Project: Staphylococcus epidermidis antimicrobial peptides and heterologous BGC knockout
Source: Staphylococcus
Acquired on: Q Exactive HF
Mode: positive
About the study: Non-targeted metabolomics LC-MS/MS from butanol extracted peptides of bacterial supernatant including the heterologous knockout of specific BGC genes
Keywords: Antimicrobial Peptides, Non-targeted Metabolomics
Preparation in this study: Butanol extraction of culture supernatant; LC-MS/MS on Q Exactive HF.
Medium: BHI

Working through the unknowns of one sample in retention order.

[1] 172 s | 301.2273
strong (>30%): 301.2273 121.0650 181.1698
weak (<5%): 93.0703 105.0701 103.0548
Likely formula C19H28N2O ([M+H]+, ion C19H29N2O+).
Peaks: 301.2273 C19H29N2O+ precursor; 181.1698 C11H21N2+; 121.0650 C8H9O+; 105.0701 C8H9+; 103.0548 C8H7+; 93.0703 C7H9+

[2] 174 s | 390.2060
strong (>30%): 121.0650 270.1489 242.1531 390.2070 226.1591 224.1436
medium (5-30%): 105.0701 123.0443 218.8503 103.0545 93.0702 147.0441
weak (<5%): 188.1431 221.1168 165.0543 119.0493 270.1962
Tentative composition C25H28NO3+. This scan alone may not settle the call.
Peaks: 390.2070 C25H28NO3+ precursor; 270.1489 C17H20NO2+; 226.1591 C16H20N+; 224.1436 C16H18N+; 188.1431 C13H18N+; 165.0543 C9H9O3+; 147.0441 C9H7O2+; 123.0443 C7H7O2+; 121.0650 C8H9O+; 119.0493 C8H7O+; 105.0701 C8H9+; 103.0545 C8H7+; 93.0702 C7H9+

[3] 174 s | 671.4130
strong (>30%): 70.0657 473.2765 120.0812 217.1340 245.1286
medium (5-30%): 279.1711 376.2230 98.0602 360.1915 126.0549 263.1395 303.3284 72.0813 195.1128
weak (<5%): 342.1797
[M+H]+ of C35H54N6O7; a weak lead is CC(C)CC(NC(=O)C(Cc1ccccc1)NC(=O)C1CCCN1C(=O)C1CCCN1C(=O)C(NC(=O)C(N)C(C)C)C(C)C)C(=O)O or something close to it. Class: Polypeptides.
Peaks: 473.2765 C25H37N4O5+; 279.1711 C15H23N2O3+; 263.1395 C14H19N2O3+; 245.1286 C14H17N2O2+; 217.1340 C13H17N2O+; 195.1128 C10H15N2O2+; 126.0549 C6H8NO2+; 120.0812 C8H10N+; 98.0602 C5H8NO+; 72.0813 C4H10N+; 70.0657 C4H8N+
Chance of each structure for C35H54N6O7 [M+H]+: CC(C)CC(NC(=O)C(Cc1ccccc1)NC(=O)C1CCCN1C(=O)C1CCCN1C(=O)C(NC(=O)C(N)C(C)C)C(C)C)C(=O)O (60%); CCC(C)C(NC(=O)C(Cc1ccccc1)NC(=O)C1CCCN1C(=O)C1CCCN1C(=O)C(NC(=O)C(N)C(C)C)C(C)C)C(=O)O (in silico) (4%); something else (36%)

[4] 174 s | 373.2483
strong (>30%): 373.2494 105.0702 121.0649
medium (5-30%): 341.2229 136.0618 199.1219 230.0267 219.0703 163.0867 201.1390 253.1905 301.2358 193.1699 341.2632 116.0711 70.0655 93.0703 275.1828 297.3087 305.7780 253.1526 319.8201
Tentative composition C22H33N2O3+.
Peaks: 373.2494 C22H33N2O3+ precursor; 341.2229 C21H29N2O2+; 201.1390 C13H17N2+; 193.1699 C12H21N2+; 163.0867 C9H11N2O+; 121.0649 C8H9O+; 116.0711 C5H10NO2+; 105.0702 C8H9+; 93.0703 C7H9+; 70.0655 C4H8N+

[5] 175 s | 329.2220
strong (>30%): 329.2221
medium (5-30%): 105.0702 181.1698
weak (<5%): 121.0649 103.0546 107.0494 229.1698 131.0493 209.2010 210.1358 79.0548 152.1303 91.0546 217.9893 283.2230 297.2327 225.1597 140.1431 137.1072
Tentative composition C20H29N2O2+.
Peaks: 329.2221 C20H29N2O2+ precursor; 229.1698 C15H21N2+; 225.1597 C12H21N2O2+; 209.2010 C13H25N2+; 181.1698 C11H21N2+; 140.1431 C9H18N+; 137.1072 C8H13N2+; 131.0493 C9H7O+; 121.0649 C8H9O+; 107.0494 C7H7O+; 105.0702 C8H9+; 103.0546 C8H7+; 91.0546 C7H7+; 79.0548 C6H7+

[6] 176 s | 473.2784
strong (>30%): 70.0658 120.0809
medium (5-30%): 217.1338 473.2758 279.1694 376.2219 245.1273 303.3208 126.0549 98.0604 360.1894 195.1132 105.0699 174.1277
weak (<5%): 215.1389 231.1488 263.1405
Low-mass fragments fit 174.1277 C12H16N+, 126.0549 C6H8NO2+, 120.0809 C8H10N+, 105.0699 C8H9+, 98.0604 C5H8NO+, 70.0658 C4H8N+. Formula: undetermined. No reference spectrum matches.

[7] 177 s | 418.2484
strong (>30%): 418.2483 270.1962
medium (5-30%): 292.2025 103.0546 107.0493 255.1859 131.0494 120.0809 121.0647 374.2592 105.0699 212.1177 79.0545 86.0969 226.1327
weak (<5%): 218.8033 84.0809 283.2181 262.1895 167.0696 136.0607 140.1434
Losses from the precursor: CO2 to 374.2592. Low-mass fragments fit 140.1434 C9H18N+, 121.0647 C8H9O+, 120.0809 C8H10N+, 107.0493 C7H7O+, 105.0699 C8H9+, 103.0546 C8H7+, 86.0969 C5H12N+, 84.0809 C5H10N+, 79.0545 C6H7+. Formula: undetermined. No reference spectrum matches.

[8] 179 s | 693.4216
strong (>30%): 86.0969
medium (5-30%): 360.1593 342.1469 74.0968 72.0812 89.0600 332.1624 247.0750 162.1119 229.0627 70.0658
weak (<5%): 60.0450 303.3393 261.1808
Low-mass fragments fit 89.0600 C4H9O2+, 86.0969 C5H12N+, 74.0968 C4H12N+, 72.0812 C4H10N+, 70.0658 C4H8N+. Formula: undetermined. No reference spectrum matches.

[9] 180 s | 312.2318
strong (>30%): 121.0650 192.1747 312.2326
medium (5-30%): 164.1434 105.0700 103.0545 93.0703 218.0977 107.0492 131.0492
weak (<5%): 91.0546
Likely formula C21H29NO ([M+H]+, ion C21H30NO+).
Peaks: 312.2326 C21H30NO+ precursor; 192.1747 C13H22N+; 164.1434 C11H18N+; 131.0492 C9H7O+; 121.0650 C8H9O+; 107.0492 C7H7O+; 105.0700 C8H9+; 103.0545 C8H7+; 93.0703 C7H9+; 91.0546 C7H7+

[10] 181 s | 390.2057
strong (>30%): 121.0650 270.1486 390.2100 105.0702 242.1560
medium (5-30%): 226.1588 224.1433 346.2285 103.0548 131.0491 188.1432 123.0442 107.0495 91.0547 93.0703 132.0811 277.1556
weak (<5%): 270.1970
Low-mass fragments fit 132.0811 C9H10N+, 131.0491 C9H7O+, 123.0442 C7H7O2+, 121.0650 C8H9O+, 107.0495 C7H7O+, 105.0702 C8H9+, 103.0548 C8H7+, 93.0703 C7H9+, 91.0547 C7H7+. Formula: undetermined. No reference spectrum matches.

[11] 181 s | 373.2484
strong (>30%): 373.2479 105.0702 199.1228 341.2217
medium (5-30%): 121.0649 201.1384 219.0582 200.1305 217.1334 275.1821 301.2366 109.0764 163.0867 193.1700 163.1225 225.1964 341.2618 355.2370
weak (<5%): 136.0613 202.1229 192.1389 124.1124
Tentative composition C22H33N2O3+.
Peaks: 373.2479 C22H33N2O3+ precursor; 225.1964 C13H25N2O+; 217.1334 C13H17N2O+; 202.1229 C13H16NO+; 201.1384 C13H17N2+; 200.1305 C13H16N2+•; 199.1228 C13H15N2+; 193.1700 C12H21N2+; 192.1389 C12H18NO+; 163.1225 C10H15N2+; 163.0867 C9H11N2O+; 124.1124 C8H14N+; 121.0649 C8H9O+; 109.0764 C6H9N2+; 105.0702 C8H9+

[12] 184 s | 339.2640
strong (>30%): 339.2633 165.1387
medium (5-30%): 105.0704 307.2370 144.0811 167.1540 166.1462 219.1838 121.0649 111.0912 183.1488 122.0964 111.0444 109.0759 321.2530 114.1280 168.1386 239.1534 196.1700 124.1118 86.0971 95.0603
Tentative composition C19H35N2O3+.
Peaks: 339.2633 C19H35N2O3+ precursor; 196.1700 C12H22NO+; 183.1488 C10H19N2O+; 168.1386 C10H18NO+; 167.1540 C10H19N2+; 165.1387 C10H17N2+; 144.0811 C10H10N+; 124.1118 C8H14N+; 122.0964 C8H12N+; 121.0649 C8H9O+; 114.1280 C7H16N+; 111.0912 C6H11N2+; 111.0444 C6H7O2+; 109.0759 C6H9N2+; 105.0704 C8H9+; 95.0603 C5H7N2+; 86.0971 C5H12N+

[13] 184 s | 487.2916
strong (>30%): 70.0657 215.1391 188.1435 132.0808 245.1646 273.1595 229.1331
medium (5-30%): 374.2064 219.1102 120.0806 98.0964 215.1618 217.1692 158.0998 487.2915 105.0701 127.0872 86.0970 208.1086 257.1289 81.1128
Likely formula C26H38N4O5 ([M+H]+, ion C26H39N4O5+).
Peaks: 487.2915 C26H39N4O5+ precursor; 257.1289 C15H17N2O2+; 245.1646 C15H21N2O+; 219.1102 C7H15N4O4+; 215.1391 C10H19N2O3+; 208.1086 C10H14N3O2+; 188.1435 C13H18N+; 132.0808 C9H10N+; 127.0872 C6H11N2O+; 120.0806 C8H10N+; 105.0701 C8H9+; 98.0964 C6H12N+; 86.0970 C5H12N+; 70.0657 C4H8N+

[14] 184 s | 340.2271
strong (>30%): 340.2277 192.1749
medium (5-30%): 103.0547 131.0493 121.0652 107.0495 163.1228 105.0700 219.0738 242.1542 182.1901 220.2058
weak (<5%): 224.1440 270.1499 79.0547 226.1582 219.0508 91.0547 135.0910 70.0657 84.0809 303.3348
Tentative composition C22H30NO2+.
Peaks: 340.2277 C22H30NO2+ precursor; 270.1499 C17H20NO2+; 242.1542 C16H20NO+; 224.1440 C16H18N+; 220.2058 C15H26N+; 192.1749 C13H22N+; 182.1901 C12H24N+; 131.0493 C9H7O+; 121.0652 C8H9O+; 107.0495 C7H7O+; 105.0700 C8H9+; 103.0547 C8H7+; 91.0547 C7H7+; 84.0809 C5H10N+; 79.0547 C6H7+; 70.0657 C4H8N+

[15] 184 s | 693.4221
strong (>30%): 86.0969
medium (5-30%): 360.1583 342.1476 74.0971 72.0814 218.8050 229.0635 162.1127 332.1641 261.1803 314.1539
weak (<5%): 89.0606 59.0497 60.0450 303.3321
Low-mass fragments fit 162.1127 C7H16NO3+, 86.0969 C5H12N+, 74.0971 C4H12N+, 72.0814 C4H10N+. Formula: undetermined. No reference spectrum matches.

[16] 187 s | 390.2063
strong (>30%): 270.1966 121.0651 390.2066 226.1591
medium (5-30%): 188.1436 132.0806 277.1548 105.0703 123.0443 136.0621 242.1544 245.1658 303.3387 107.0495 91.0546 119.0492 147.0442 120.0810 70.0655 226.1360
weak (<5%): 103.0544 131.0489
Tentative composition C25H28NO3+. This scan alone may not settle the call.
Peaks: 390.2066 C25H28NO3+ precursor; 242.1544 C16H20NO+; 226.1591 C16H20N+; 188.1436 C13H18N+; 147.0442 C9H7O2+; 132.0806 C9H10N+; 131.0489 C9H7O+; 123.0443 C7H7O2+; 121.0651 C8H9O+; 120.0810 C8H10N+; 119.0492 C8H7O+; 107.0495 C7H7O+; 105.0703 C8H9+; 103.0544 C8H7+; 91.0546 C7H7+; 70.0655 C4H8N+

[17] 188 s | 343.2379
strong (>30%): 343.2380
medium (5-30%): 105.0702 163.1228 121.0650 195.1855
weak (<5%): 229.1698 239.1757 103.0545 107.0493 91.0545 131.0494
Likely formula C21H30N2O2 ([M+H]+, ion C21H31N2O2+).
Peaks: 343.2380 C21H31N2O2+ precursor; 239.1757 C13H23N2O2+; 229.1698 C15H21N2+; 195.1855 C12H23N2+; 163.1228 C10H15N2+; 131.0494 C9H7O+; 121.0650 C8H9O+; 107.0493 C7H7O+; 105.0702 C8H9+; 103.0545 C8H7+; 91.0545 C7H7+

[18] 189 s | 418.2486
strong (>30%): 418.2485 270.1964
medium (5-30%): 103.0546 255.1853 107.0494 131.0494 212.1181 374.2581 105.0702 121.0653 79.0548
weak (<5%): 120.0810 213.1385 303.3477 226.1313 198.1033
Low-mass fragments fit 121.0653 C8H9O+, 120.0810 C8H10N+, 107.0494 C7H7O+, 105.0702 C8H9+, 103.0546 C8H7+, 79.0548 C6H7+. Formula: undetermined. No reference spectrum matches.

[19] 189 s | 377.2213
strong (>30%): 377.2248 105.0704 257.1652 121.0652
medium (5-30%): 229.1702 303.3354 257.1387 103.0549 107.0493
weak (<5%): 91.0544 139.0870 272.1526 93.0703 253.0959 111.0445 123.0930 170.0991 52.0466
Low-mass fragments fit 139.0870 C7H11N2O+, 121.0652 C8H9O+, 111.0445 C6H7O2+, 107.0493 C7H7O+, 105.0704 C8H9+, 103.0549 C8H7+, 93.0703 C7H9+, 91.0544 C7H7+. Tentative formulas, best first: C24H29N2O2+, score 0.24. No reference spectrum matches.

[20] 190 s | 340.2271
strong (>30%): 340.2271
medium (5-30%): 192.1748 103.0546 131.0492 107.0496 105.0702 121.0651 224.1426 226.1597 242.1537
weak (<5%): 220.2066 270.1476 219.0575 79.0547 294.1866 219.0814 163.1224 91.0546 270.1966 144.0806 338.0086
Tentative composition C22H30NO2+.
Peaks: 340.2271 C22H30NO2+ precursor; 294.1866 C20H24NO+; 242.1537 C16H20NO+; 226.1597 C16H20N+; 220.2066 C15H26N+; 192.1748 C13H22N+; 144.0806 C10H10N+; 131.0492 C9H7O+; 121.0651 C8H9O+; 107.0496 C7H7O+; 105.0702 C8H9+; 103.0546 C8H7+; 91.0546 C7H7+; 79.0547 C6H7+

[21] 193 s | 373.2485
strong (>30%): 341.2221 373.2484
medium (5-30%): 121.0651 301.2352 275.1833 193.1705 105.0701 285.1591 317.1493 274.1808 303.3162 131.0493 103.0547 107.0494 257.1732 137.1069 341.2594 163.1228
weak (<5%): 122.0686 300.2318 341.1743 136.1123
Tentative composition C22H33N2O3+. This scan alone may not settle the call.

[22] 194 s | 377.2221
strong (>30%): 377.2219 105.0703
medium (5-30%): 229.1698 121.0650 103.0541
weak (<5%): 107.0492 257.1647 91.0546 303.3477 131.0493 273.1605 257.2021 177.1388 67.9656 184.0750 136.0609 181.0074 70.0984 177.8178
Tentative formulas, best first: C24H29N2O2+, score 0.65. If right, neutral C24H28N2O2, [M+H]+. Assuming C24H29N2O2+: fragments: 273.1605 C16H21N2O2+, 257.2021 C17H25N2+, 257.1647 C16H21N2O+, 229.1698 C15H21N2+, 177.1388 C11H17N2+, 131.0493 C9H7O+, 121.0650 C8H9O+, 107.0492 C7H7O+, 105.0703 C8H9+, 103.0541 C8H7+, 91.0546 C7H7+. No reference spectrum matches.
